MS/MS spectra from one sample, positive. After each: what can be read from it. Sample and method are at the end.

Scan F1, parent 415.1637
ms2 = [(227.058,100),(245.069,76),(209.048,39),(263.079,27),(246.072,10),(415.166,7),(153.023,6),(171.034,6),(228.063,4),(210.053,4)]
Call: Likely metal adduct ion. A better scan would help confirm this. Eluted at 214 s.

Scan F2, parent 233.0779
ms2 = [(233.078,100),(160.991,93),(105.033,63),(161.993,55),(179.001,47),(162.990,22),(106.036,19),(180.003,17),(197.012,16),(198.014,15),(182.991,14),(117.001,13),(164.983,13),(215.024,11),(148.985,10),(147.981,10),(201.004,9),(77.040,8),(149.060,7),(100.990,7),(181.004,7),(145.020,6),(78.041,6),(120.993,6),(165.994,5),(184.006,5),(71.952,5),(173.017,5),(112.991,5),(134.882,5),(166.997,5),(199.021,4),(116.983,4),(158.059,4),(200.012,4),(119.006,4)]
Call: Composition C11H14NaO4+; not identified further. Much of the strong signal is not assigned to this ion. Eluted at 225 s.

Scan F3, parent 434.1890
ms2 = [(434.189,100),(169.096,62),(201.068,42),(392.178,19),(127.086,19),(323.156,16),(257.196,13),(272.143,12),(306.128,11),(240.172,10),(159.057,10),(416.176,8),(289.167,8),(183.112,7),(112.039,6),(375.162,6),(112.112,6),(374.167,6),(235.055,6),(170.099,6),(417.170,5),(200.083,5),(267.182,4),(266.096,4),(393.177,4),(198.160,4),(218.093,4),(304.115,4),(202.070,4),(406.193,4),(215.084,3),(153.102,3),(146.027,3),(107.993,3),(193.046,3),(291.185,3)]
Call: Mass differences fit H2O to 416.176, C2H2O to 392.178. By mass alone: 112.112 C7H14N+. No formula scored well. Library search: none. Eluted at 26 s.

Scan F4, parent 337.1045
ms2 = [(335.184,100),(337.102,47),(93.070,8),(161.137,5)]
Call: Composition C18H18NaO5+; not identified further. Another ion of the same compound would help confirm this. Much of the strong signal is not assigned to this ion. Eluted at 258 s.

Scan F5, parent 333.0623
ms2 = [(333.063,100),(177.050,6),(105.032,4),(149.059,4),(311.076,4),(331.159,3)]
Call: Tentatively Sulfadimethoxine, COc1cc(NS(=O)(=O)c2ccc(N)cc2)nc(OC)n1 (C12H14N4O4S, [M+Na]+). Likely class: Benzene and substituted derivatives. Another ion of the same compound would help confirm this. Eluted at 234 s.
Peaks: 105.032 C5H6NaO+; 177.050 C9H9N2S+; 333.063 precursor

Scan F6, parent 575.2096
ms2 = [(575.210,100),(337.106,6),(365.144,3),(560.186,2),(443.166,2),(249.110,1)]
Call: Ion formula probably C27H36NaO12+. Eluted at 198 s.
Structure candidates for C27H36O12 [M+Na]+, most likely first: Lyoniside, COc1cc(C2c3c(cc(OC)c(O)c3OC)CC(CO)C2COC2OCC(O)C(O)C2O)cc(OC)c1O, p=38%; something else, p=62%
Peaks: 337.106 C18H18NaO5+; 443.166 C22H28NaO8+; 575.210 precursor

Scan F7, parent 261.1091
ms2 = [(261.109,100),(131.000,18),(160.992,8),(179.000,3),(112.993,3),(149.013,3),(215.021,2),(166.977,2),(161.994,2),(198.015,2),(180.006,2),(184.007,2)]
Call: Ion formula probably C13H18NaO4+. Another ion of the same compound would help confirm this. Eluted at 272 s.

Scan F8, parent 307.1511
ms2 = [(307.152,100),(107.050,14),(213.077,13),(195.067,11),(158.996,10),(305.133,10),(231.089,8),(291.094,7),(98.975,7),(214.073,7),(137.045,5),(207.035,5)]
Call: Ion formula probably C15H24NaO5+. A better scan would help confirm this. Eluted at 217 s.

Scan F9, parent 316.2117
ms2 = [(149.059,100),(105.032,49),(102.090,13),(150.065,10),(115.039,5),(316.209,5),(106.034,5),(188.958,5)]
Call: A weak lead: CAR 9:1;O, C16H29NO5, [M+H]+. A better scan would help confirm this. Eluted at 146 s.
Peaks: 102.090 C5H12NO+; 105.032 C7H5O+; 115.039 C5H7O3+; 149.059 C9H9O2+; 316.209 precursor

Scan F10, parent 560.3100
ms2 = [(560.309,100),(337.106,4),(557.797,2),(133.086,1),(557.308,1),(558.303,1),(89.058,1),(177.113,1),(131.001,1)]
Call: Composition C27H46NO11+; not identified further. A better scan would help confirm this. Eluted at 238 s.

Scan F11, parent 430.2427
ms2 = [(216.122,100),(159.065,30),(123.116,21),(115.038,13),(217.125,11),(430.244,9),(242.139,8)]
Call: [M+H]+ of C21H35NO8, probably COC(=O)CCC(=O)OCCN1C(C)(C)CC(OC(=O)CCC(=O)OC)CC1(C)C. Likely class: Carboxylic acids and derivatives. Eluted at 206 s.
Structure candidates for C21H35NO8 [M+H]+, most likely first: COC(=O)CCC(=O)OCCN1C(C)(C)CC(OC(=O)CCC(=O)OC)CC1(C)C, p=78%; something else, p=22%
Peaks: 115.038 C5H7O3+ (piece *C(=O)CCC(=O)OC); 123.116 C9H15+; 159.065 C7H11O4+ (piece *CCOC(=O)CCC(=O)OC); 216.122 C10H18NO4+; 242.139 C12H20NO4+; 430.244 precursor

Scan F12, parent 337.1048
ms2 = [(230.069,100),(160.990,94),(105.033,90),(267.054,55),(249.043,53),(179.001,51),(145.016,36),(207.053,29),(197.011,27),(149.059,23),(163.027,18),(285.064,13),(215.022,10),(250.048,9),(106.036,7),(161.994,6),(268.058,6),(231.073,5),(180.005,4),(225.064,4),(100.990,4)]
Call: Ion formula probably C18H18NaO5+. This spectrum alone may not be enough to confirm it. Much of the strong signal is not assigned to this ion. Eluted at 224 s.

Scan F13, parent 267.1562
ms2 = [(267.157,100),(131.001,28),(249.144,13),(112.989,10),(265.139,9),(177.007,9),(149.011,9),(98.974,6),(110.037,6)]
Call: Ion formula probably C15H23O4+. A better scan would help confirm this. Eluted at 188 s.

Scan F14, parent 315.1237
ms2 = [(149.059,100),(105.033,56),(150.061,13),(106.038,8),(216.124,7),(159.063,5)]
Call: [M+H]+ of C18H18O5; probably Diethylene glycol dibenzoate, O=C(OCCOCCOC(=O)c1ccccc1)c1ccccc1 or a near isomer. Eluted at 89 s.
Structure candidates for C18H18O5 [M+H]+, most likely first: Diethylene glycol dibenzoate, O=C(OCCOCCOC(=O)c1ccccc1)c1ccccc1, p=42%; something else, p=58%
Peaks: 105.033 C7H5O+; 149.059 C9H9O2+

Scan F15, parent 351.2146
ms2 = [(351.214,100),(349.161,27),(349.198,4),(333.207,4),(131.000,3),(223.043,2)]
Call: Ion formula probably C18H32NaO5+. A better scan would help confirm this. Eluted at 253 s.

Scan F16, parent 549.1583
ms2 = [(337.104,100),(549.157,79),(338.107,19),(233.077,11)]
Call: C24H30NaO13+; most likely C24H30O13 as [M+Na]+. No structure assigned. Another ion of the same compound would help confirm this. Eluted at 224 s.
Peaks: 233.077 C11H14NaO4+; 337.104 C18H18NaO5+; 549.157 precursor

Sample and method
Source: Homo sapiens
Mass spectrometer: maXis
Method: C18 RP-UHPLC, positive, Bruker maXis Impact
Clinical group: pregnant
Treatment: before probiotic supplement
Material: vaginal swab
Project: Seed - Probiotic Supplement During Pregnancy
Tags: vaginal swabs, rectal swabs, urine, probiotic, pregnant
